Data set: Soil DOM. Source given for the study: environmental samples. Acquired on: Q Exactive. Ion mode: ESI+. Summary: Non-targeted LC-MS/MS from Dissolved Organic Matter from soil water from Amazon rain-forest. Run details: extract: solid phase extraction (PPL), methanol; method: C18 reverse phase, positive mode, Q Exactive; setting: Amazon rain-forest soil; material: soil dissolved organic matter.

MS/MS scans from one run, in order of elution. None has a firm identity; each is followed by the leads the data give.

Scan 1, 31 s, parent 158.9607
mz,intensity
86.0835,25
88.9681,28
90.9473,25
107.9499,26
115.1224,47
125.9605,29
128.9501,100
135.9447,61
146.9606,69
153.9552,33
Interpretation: Reads as inorganic or metal-containing ion.

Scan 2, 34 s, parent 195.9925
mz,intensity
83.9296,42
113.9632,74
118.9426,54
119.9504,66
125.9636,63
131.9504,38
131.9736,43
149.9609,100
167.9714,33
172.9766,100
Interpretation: Reads as inorganic or metal-containing ion.

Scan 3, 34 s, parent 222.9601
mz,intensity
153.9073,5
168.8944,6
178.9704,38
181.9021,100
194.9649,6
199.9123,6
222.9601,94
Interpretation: Reads as inorganic or metal-containing ion.

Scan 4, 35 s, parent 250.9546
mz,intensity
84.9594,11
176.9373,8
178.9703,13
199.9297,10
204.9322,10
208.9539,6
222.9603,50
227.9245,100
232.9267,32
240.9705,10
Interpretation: Reads as inorganic or metal-containing ion.

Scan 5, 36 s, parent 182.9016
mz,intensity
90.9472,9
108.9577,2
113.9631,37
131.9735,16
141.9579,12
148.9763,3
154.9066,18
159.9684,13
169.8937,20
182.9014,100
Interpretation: Reads as inorganic or metal-containing ion.

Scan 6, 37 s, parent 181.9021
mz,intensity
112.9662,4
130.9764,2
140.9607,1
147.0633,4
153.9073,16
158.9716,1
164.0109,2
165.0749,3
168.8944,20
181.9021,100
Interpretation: Reads as inorganic or metal-containing ion.

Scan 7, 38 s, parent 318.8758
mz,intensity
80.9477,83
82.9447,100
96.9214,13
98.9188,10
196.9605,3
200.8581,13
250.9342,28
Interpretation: Reads as inorganic or metal-containing ion.

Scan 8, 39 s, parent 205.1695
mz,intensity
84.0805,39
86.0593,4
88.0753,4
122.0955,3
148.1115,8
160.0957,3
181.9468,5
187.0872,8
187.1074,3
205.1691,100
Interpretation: Fragments with one fitting formula: 148.1115 C10H14N+, 122.0955 C8H12N+, 84.0805 C5H10N+. Possible markers: 84.0805 (lysine or pipecolate immonium). Candidate ion formulas, none certain: C13H21N2+ (score 0.10, explains 32%).

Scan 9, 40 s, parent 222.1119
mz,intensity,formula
119.0487,2,C8H7O+
162.0902,3,C10H12NO+ loss of C2H4O2
163.0382,3,C9H7O3+ loss of C3H9N
163.0748,5,C10H11O2+ loss of C2H5NO
176.1055,2,C11H14NO+ loss of CH2O2
178.0844,2,
178.1213,3,C11H16NO+ loss of CO2
180.9007,3,
204.1004,5,C12H14NO2+ loss of H2O
222.1109,100,C12H16NO3+ precursor
Interpretation: Best ion formula, uncertain: C12H16NO3+. A better scan would help confirm this.

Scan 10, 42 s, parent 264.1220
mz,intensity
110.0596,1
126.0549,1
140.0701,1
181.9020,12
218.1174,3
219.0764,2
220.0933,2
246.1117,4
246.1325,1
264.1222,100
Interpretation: C14H18NO4+; most likely C14H17NO4 as [M+H]+. No structure assigned.

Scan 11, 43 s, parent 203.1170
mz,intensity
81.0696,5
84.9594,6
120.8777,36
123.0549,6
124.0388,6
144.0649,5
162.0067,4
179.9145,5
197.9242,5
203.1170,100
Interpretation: Best ion formula, uncertain: C12H15N2O+. A better scan would help confirm this.

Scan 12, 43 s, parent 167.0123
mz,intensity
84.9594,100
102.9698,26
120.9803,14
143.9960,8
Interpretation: Reads as inorganic or metal-containing ion.

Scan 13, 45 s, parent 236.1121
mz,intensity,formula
111.0434,10,C6H7O2+
117.0536,6,C5H9O3+
126.0540,6,
138.0537,3,
159.0645,100,C7H11O4+ loss of C2H7NO2
168.0635,6,
218.0791,3,
218.0992,3,
218.8194,5,
Interpretation: Likely triacetin, CC(=O)OCC(COC(C)=O)OC(C)=O (C9H14O6, [M+NH4]+).
Chance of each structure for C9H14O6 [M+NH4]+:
- 77% triacetin, CC(=O)OCC(COC(C)=O)OC(C)=O
- 4% 1,1-diacetyloxypropan-2-yl acetate, CC(=O)OC(C)C(OC(C)=O)OC(C)=O
- 19% something else

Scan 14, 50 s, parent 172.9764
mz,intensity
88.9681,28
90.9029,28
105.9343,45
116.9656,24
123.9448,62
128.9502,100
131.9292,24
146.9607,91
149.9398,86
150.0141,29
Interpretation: Reads as inorganic or metal-containing ion.

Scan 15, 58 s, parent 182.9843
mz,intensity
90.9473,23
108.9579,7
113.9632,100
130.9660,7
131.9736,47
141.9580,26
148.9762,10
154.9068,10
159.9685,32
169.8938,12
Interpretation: Probably not a sample metabolite as such: iron adduct ion, FeC5H7N2O2+.
